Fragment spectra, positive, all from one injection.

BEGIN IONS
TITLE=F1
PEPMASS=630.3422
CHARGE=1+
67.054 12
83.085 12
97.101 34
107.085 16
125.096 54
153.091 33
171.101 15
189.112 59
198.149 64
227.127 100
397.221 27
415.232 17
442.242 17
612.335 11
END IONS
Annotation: Formula candidates: C38H48NO7+ (88% of fragment height). If C38H48NO7+: peaks explained: 227.127 C12H19O4+, 198.149 C11H20NO2+, 189.112 C9H17O4+, 153.091 C9H13O2+, 125.096 C8H13O+, 97.101 C7H13+. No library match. Elutes at 5.8 min.

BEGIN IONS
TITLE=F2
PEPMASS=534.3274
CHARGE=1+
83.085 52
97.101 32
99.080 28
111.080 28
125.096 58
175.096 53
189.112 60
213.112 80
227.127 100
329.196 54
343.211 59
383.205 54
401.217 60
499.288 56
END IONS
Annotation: Formula candidates: C26H48NO10+ (91% of fragment height). The first would be C26H44O10 as [M+NH4]+. If C26H48NO10+: main product ions: 401.217 C20H33O8+, 343.211 C18H31O6+, 227.127 C12H19O4+, 213.112 C11H17O4+, 189.112 C9H17O4+, 125.096 C8H13O+. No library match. Elutes at 6.3 min.

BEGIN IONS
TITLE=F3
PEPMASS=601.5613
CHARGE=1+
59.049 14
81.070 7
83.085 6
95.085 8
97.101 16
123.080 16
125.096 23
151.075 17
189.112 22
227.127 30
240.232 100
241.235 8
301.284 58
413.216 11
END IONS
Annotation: Best ion formula, uncertain: C34H73N4O4+. This scan alone may not settle the call. Elutes at 5.2 min.

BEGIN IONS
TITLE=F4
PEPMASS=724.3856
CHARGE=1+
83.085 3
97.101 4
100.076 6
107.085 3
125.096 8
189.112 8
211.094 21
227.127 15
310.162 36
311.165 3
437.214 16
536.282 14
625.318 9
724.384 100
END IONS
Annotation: By mass alone: 125.096 C8H13O+, 100.076 C5H10NO+, 97.101 C7H13+. Formula candidates: C35H59NNaO13+ (97% of fragment height). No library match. Elutes at 6.1 min.

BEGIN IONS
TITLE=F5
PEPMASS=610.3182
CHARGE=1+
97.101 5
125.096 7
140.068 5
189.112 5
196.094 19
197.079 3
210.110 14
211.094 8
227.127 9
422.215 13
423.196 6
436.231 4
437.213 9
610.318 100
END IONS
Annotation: Best ion formula, uncertain: C29H49NNaO11+. This ion alone may not settle the call. Elutes at 5.3 min.

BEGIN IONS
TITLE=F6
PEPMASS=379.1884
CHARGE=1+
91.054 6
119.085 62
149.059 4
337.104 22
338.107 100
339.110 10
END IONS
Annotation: Best ion formula, uncertain: C22H28NaO4+. This ion alone may not settle the call. Much of the strong signal is not assigned to this ion. Elutes at 6.0 min.

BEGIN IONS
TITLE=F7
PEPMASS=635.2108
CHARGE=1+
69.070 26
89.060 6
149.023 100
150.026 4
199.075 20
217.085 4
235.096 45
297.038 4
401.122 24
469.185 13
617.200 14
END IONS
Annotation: Neutral losses: H2O to 617.200. Main product ions: 401.122 C21H21O8+, 235.096 C13H15O4+, 149.023 C8H5O3+, 69.070 C5H9+. Best ion formula, uncertain: C34H35O12+. Elutes at 6.7 min.

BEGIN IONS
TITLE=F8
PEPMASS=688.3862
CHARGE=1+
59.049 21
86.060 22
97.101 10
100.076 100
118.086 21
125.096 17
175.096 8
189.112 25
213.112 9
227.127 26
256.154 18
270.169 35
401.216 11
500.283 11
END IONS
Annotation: By mass alone: 100.076 C5H10NO+, 86.060 C4H8NO+, 59.049 C3H7O+. No formula scored well. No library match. Elutes at 5.9 min.

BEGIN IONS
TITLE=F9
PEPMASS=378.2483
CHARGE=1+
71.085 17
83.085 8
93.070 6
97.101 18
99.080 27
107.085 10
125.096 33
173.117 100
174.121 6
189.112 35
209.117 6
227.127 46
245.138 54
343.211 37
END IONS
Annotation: Neutral losses: H2O + NH3 to 343.211. Fragment formulas: 343.211 C18H31O6+, 245.138 C12H21O5+, 189.112 C9H17O4+, 173.117 C9H17O3+, 125.096 C8H13O+, 99.080 C6H11O+. Best ion formula, uncertain: C18H36NO7+. Elutes at 5.4 min.

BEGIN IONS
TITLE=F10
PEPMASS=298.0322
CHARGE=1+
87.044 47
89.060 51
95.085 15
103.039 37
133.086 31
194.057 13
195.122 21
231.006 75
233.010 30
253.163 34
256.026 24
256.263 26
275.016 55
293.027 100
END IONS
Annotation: By mass alone: 103.039 C4H7O3+, 89.060 C4H9O2+, 87.044 C4H7O2+. No formula scored well. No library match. Elutes at 1.9 min.

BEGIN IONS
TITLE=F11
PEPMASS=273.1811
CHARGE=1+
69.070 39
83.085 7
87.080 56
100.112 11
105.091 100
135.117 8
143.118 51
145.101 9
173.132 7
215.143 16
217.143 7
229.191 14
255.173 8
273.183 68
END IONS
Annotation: Neutral losses: CO2 to 229.191. Formula candidates: C13H25N2O4+ (87% of fragment height). The first would be C13H24N2O4 as [M+H]+. If C13H25N2O4+: assigned ions: 105.091 C5H13O2+, 87.080 C5H11O+. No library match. Elutes at 4.0 min.

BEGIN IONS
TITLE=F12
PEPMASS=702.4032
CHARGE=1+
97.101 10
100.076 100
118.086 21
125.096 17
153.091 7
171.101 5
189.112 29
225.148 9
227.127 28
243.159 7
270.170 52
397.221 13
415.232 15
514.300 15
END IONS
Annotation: Formula candidates: C35H60NO13+ (97% of fragment height). If C35H60NO13+: fragment formulas: 270.170 C14H24NO4+, 227.127 C12H19O4+, 189.112 C9H17O4+, 125.096 C8H13O+, 118.086 C5H12NO2+, 100.076 C5H10NO+. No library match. Elutes at 6.1 min.

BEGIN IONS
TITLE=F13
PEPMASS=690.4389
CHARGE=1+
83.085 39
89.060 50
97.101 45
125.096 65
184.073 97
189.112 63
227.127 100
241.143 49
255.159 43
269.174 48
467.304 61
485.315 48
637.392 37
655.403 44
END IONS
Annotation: Neutral losses: H2O + NH3 to 655.403. By mass alone: 125.096 C8H13O+, 97.101 C7H13+, 89.060 C4H9O2+. No formula scored well. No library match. Elutes at 6.8 min.

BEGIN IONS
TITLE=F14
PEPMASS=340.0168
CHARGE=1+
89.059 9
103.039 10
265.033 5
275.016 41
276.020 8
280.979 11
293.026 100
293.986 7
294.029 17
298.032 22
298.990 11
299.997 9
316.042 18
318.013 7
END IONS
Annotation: By mass alone: 103.039 C4H7O3+, 89.059 C4H9O2+. No formula scored well. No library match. Elutes at 2.0 min.

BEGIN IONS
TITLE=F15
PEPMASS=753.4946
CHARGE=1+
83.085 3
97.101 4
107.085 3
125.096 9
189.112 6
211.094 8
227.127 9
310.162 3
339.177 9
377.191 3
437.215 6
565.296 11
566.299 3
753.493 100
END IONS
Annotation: Best ion formula, uncertain: C36H74NaO14+. This ion alone may not settle the call. Elutes at 6.4 min.

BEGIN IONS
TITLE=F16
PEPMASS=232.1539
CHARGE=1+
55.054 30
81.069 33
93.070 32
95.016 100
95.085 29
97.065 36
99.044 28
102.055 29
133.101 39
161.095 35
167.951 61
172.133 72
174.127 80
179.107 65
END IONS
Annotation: Neutral losses: C2H4O2 to 172.133. Peaks explained: 179.107 C11H15O2+, 172.133 C9H18NO2+. Best ion formula, uncertain: C11H22NO4+. Elutes at 2.3 min.

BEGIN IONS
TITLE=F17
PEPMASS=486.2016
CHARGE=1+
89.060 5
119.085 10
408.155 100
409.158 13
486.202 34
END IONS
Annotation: Neutral losses: C6H6 to 408.155. By mass alone: 119.085 C9H11+, 89.060 C4H9O2+. Formula candidates: C28H28N3O5+ (87% of fragment height). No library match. Elutes at 6.8 min.

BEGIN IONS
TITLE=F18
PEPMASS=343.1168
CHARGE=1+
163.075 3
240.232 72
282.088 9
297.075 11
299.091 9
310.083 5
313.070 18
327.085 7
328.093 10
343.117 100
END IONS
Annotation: Neutral losses: C2H6O to 297.075. Fragment formulas: 327.085 C18H15O6+, 313.070 C17H13O6+, 299.091 C17H15O5+, 297.075 C17H13O5+, 163.075 C10H11O2+. Ion C19H19O6+, likely [M+H]+ of C19H18O6; structure open. Elutes at 5.2 min.

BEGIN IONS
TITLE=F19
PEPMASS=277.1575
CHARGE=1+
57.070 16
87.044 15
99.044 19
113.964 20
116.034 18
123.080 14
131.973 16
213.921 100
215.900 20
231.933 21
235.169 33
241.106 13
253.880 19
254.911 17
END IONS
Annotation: By mass alone: 116.034 C4H6NO3+, 99.044 C5H7O2+, 57.070 C4H9+. No formula scored well. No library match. Elutes at 1.8 min.

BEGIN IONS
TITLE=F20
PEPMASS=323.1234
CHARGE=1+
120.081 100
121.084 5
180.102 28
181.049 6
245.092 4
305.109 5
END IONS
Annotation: Assigned ions: 245.092 C13H13N2O3+, 181.049 C9H9O4+, 180.102 C10H14NO2+, 120.081 C8H10N+. Tentatively COC(=O)C(Cc1ccccc1)NC(=O)C(CC(=O)O)NC=O or a related isomer (C15H18N2O6, [M+H]+). Elutes at 3.3 min.
Chance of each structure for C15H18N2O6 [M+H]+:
  COC(=O)C(Cc1ccccc1)NC(=O)C(CC(=O)O)NC=O: 65%
  COC(=O)C(C)Nc1ccccc1C(=O)C(CC(=O)O)NC=O: 4%
  COC(=O)C(Cc1ccccc1)NC(=O)CC(NC=O)C(=O)O: 3%
  not listed: 28%

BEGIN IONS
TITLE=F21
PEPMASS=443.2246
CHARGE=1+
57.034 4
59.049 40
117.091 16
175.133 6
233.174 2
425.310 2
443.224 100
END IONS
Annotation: Best ion formula, uncertain: C20H36NaO9+. This ion alone may not settle the call. Elutes at 4.4 min.

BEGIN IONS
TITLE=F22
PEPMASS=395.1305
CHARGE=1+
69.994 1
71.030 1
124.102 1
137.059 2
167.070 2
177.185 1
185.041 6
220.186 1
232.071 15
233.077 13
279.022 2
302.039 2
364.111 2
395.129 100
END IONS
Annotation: Neutral losses: C6H10O5 to 233.077. Assigned ions: 233.077 C11H14NaO4+, 185.041 C6H10NaO5+, 167.070 C9H11O3+, 137.059 C8H9O2+. [M+Na]+ of C17H24O9; probably Syringin, COc1cc(C=CCO)cc(OC)c1OC1OC(CO)C(O)C(O)C1O or a near isomer. Likely class: Organooxygen compounds. Elutes at 2.0 min.
Chance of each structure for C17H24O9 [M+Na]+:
  Syringin, COc1cc(C=CCO)cc(OC)c1OC1OC(CO)C(O)C(O)C1O: 87%
  not listed: 13%

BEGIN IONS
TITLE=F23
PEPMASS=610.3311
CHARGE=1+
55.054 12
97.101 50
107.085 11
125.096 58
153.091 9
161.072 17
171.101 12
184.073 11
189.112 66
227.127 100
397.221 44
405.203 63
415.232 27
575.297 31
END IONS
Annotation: By mass alone: 171.101 C9H15O3+, 125.096 C8H13O+, 97.101 C7H13+. No formula scored well. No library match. Elutes at 6.7 min.

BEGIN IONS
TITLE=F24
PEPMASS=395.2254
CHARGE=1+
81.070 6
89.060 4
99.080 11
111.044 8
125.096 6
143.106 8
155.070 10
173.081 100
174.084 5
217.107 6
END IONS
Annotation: By mass alone: 173.081 C8H13O4+, 155.070 C8H11O3+, 99.080 C6H11O+. No formula scored well. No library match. Elutes at 3.8 min.

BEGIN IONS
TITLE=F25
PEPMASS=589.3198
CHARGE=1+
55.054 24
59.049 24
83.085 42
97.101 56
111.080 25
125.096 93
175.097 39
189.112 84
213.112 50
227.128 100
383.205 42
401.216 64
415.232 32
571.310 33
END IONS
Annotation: Neutral losses: H2O to 571.310. Main product ions: 227.128 C12H19O4+, 189.112 C9H17O4+, 125.096 C8H13O+. Best ion formula, uncertain: C29H49O12+. Elutes at 6.1 min.

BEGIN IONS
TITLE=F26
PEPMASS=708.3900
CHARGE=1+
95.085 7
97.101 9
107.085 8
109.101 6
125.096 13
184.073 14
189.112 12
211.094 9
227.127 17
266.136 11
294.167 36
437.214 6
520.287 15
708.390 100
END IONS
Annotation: By mass alone: 125.096 C8H13O+, 107.085 C8H11+, 97.101 C7H13+. Formula candidates: C32H58N3O14+ (92% of fragment height). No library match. Elutes at 6.3 min.

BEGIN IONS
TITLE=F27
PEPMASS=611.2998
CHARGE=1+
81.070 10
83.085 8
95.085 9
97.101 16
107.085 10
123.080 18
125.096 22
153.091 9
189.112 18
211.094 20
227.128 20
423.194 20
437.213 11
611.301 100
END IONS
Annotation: By mass alone: 125.096 C8H13O+, 123.080 C8H11O+, 97.101 C7H13+. No formula scored well. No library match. Elutes at 6.1 min.

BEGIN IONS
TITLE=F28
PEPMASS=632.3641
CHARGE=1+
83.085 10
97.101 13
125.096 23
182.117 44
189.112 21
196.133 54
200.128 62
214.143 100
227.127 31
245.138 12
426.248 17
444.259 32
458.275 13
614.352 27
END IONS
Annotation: Neutral losses: H2O to 614.352. Formula candidates: C31H54NO12+ (100% of fragment height). The first would be C31H53NO12 as [M+H]+. If C31H54NO12+: fragment formulas: 214.143 C11H20NO3+, 200.128 C10H18NO3+, 196.133 C11H18NO2+, 182.117 C10H16NO2+. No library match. Elutes at 5.2 min.

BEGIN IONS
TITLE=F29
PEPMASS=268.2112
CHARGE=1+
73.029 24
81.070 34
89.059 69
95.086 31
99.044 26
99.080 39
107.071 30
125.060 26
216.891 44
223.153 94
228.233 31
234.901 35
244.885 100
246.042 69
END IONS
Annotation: Neutral losses: C2H7N to 223.153. Main product ions: 223.153 C10H23O5+, 89.059 C4H9O2+. Ion C12H30NO5+, likely [M+NH4]+ of C12H26O5; structure open. Elutes at 1.3 min.

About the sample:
Source given for the study: built environment
Instrument: Q Exactive
Run details: method: C18 positive ESI Q Exactive Plus; extract: 50% ethanol; material: metal surface swab; setting: research building; surface location: garbage_can
Dataset: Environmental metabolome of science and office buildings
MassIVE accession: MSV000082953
